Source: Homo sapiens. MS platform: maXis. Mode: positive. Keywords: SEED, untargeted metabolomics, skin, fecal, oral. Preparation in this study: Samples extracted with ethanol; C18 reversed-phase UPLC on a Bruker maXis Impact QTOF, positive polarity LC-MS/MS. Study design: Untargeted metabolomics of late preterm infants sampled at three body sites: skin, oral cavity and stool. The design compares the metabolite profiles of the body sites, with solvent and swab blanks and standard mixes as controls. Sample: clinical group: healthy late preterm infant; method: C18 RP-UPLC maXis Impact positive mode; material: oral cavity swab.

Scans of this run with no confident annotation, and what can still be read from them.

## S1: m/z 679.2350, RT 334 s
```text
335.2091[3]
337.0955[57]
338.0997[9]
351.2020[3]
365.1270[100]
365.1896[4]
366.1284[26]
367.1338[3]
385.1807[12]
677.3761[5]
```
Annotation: Tentative formulas, best first: C34H40NaO13+ 0.11.

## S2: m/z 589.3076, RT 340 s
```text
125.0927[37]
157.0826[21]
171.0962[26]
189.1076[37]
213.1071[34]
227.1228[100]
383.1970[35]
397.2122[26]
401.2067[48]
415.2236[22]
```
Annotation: No confident match or formula.

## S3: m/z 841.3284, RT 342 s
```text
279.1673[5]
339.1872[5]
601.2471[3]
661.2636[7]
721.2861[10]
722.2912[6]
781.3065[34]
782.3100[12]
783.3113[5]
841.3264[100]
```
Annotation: Precursor loses C2H4O2 to 781.3065, C6H12O6 to 661.2636.

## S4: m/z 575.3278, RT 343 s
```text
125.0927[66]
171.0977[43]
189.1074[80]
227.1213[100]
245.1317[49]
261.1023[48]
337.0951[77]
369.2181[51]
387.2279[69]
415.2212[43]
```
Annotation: Unknown.

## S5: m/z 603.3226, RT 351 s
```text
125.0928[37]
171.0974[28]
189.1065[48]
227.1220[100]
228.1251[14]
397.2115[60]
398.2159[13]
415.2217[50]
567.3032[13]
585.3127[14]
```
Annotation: Precursor loses H2O to 585.3127, 2 H2O to 567.3032. Tentative formulas, best first: C31H47N4O6S+ 0.08.

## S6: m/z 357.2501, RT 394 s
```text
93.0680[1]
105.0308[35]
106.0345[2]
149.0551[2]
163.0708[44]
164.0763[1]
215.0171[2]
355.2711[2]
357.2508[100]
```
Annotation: Tentative formulas, best first: C17H33N4O4+ 0.12.

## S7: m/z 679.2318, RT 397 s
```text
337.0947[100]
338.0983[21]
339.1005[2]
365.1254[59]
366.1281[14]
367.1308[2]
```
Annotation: Tentative formulas, best first: C43H35O8+ 0.11.

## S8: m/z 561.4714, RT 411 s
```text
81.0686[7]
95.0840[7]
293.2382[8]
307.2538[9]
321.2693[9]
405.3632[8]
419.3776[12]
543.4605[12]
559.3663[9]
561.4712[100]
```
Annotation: Precursor loses H2O to 543.4605.

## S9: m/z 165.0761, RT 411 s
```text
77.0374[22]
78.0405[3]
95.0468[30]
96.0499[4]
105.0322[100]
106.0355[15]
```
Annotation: Tentative formulas, best first: C7H9N4O+ 0.26.

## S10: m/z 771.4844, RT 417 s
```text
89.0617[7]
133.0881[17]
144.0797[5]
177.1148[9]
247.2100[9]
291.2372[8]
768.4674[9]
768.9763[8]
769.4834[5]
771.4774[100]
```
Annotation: By mass alone: 89.0617 C4H9O2+.

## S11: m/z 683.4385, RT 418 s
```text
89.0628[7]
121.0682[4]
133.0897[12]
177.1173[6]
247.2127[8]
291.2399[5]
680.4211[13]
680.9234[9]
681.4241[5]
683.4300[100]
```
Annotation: Best ion formula, uncertain: C35H64NaO11+. A better scan would help confirm this.

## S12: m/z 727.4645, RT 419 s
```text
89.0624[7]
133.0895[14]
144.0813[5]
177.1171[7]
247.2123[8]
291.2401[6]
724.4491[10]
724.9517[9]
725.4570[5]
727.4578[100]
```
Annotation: Best ion formula, uncertain: C37H68NaO12+. This ion alone may not settle the call.

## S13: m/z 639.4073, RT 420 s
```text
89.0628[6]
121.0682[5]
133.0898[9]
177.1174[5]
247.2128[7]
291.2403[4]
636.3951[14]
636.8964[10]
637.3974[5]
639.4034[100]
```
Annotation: Best ion formula, uncertain: C33H60NaO10+. A better scan would help confirm this.

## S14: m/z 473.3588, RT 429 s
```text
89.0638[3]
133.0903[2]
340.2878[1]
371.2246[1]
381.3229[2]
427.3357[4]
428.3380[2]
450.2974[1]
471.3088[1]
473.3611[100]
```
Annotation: Best ion formula, uncertain: C30H49O4+. A better scan would help confirm this.

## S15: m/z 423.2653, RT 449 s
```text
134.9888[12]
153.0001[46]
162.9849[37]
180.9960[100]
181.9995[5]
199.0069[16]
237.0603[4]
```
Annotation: Tentative formulas, best first: C23H39N2O3S+ 0.11.

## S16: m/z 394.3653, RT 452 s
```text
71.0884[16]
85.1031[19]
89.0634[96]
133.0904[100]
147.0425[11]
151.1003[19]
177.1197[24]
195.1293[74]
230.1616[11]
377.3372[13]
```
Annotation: Precursor loses NH3 to 377.3372. By mass alone: 85.1031 C6H13+.

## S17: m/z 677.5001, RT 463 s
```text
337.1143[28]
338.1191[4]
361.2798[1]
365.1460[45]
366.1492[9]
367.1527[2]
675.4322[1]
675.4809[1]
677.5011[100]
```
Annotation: Best ion formula, uncertain: C40H69O8+. This ion alone may not settle the call.

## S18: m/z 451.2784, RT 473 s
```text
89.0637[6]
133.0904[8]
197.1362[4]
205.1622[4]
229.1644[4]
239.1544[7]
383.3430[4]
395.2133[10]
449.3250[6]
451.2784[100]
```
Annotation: Best ion formula, uncertain: C27H40NaO4+. This ion alone may not settle the call.

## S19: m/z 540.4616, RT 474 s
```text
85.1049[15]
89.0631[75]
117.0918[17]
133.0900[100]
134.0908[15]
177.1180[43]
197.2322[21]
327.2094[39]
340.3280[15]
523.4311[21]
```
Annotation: Best ion formula, uncertain: C32H62NO5+. A better scan would help confirm this. Much of the strong signal is not assigned to this ion.

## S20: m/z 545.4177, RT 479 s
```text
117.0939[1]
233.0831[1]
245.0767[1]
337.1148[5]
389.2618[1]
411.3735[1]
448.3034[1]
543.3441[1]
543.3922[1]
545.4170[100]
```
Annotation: Best ion formula, uncertain: C32H58NaO5+. This ion alone may not settle the call.

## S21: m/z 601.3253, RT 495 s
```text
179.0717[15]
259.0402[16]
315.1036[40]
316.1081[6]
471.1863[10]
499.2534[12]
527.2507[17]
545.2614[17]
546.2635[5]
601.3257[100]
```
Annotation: Precursor loses C4H8 to 545.2614. Tentative formulas, best first: C30H49O12+ 0.18.

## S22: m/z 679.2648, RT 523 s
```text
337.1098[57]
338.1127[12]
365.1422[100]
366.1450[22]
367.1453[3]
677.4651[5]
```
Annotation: Tentative formulas, best first: C33H43O15+ 0.16.

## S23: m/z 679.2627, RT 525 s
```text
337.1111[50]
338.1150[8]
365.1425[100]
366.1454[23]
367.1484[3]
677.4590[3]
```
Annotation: Tentative formulas, best first: C33H43O15+ 0.21.

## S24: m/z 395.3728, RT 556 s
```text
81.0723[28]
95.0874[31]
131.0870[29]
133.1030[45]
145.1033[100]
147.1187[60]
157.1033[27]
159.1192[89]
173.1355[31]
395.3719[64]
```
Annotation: Best ion formula, uncertain: C29H47+. A better scan would help confirm this. (p = 0.83).
Fragment ions: 95.0874 C7H11+; 131.0870 C10H11+; 133.1030 C10H13+; 145.1033 C11H13+; 147.1187 C11H15+; 157.1033 C12H13+; 395.3719 C29H47+ (precursor)
Candidates, with the chance of each: 13% Ikshusterol, CCC(CCC(C)C1CCC2C3C(O)C=C4CC(O)CCC4(C)C3CCC12C)C(C)C as [M+H-2H2O]+; 3% Stigmast-4-ene-3,6-diol, CCC(CCC(C)C1CCC2C3CC(O)C4=CC(O)CCC4(C)C3CCC12C)C(C)C as [M+H-2H2O]+; 3% CCC(CCC(C)C1CCC2C3C=CC4=CC=CCC4(C)C3CCC12C)C(C)C as [M+H]+; 81% not listed

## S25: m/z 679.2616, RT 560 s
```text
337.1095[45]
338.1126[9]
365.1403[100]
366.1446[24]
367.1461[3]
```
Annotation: Tentative formulas, best first: C33H43O15+ 0.42.

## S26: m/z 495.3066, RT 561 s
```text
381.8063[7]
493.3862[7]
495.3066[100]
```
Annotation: Ion formula C29H45NaO3P+; adduct and structure open. This ion alone may not settle the call.

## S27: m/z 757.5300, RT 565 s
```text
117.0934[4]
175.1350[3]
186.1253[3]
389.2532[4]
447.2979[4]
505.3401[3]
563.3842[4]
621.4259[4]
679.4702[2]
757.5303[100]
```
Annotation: Best ion formula, uncertain: C42H75N2NaO6P+. This ion alone may not settle the call. (p = 0.87).
Fragment ions: 186.1253 C11H17NNa+; 757.5303 C42H75N2NaO6P+ (precursor)

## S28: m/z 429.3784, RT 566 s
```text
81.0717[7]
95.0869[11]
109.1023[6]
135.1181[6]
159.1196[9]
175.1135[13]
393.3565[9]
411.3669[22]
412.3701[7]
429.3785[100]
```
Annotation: [M+H]+ of C29H48O2; a weak lead is CCC(CCC(C)C1CCC2C3C(=O)C=C4CC(O)CCC4(C)C3CCC12C)C(C)C or something close to it. Class: Steroids and steroid derivatives. (p = 0.51).
Fragment ions: 81.0717 C6H9+; 95.0869 C7H11+; 109.1023 C8H13+; 135.1181 C10H15+; 175.1135 C12H15O+; 393.3565 C29H45+ loss of 2 H2O; 411.3669 C29H47O+ loss of H2O; 429.3785 C29H49O2+ (precursor)
Candidates for C29H48O2 [M+H]+, with the chance of each: 24% CCC(CCC(C)C1CCC2C3C(=O)C=C4CC(O)CCC4(C)C3CCC12C)C(C)C; 10% 6alpha-hydroxystigmast-4-en-3-one, CCC(CCC(C)C1CCC2C3CC(O)C4=CC(=O)CCC4(C)C3CCC12C)C(C)C; 5% CCC(CCC(C)C1CCC2C3C(C=O)=C4CC(O)CCC4(C)C3CCC12C)C(C)C; 61% not listed

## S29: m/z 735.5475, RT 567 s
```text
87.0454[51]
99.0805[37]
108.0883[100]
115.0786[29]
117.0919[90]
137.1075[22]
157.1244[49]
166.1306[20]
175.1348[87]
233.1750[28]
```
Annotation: Best ion formula, uncertain: C42H76N2O6P+. A better scan would help confirm this. (p = 0.84).
Fragment ions: 87.0454 C4H7O2+; 99.0805 C6H11O+; 117.0919 C6H13O2+; 157.1244 C9H17O2+

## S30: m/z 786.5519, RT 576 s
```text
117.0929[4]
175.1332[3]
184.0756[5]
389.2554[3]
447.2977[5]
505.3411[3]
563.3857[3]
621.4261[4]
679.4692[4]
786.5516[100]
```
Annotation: Best ion formula, uncertain: C44H78NNaO7P+. This ion alone may not settle the call. (p = 0.74).
Fragment ions: 117.0929 C6H13O2+; 175.1332 C9H19O3+; 786.5516 C44H78NNaO7P+ (precursor)
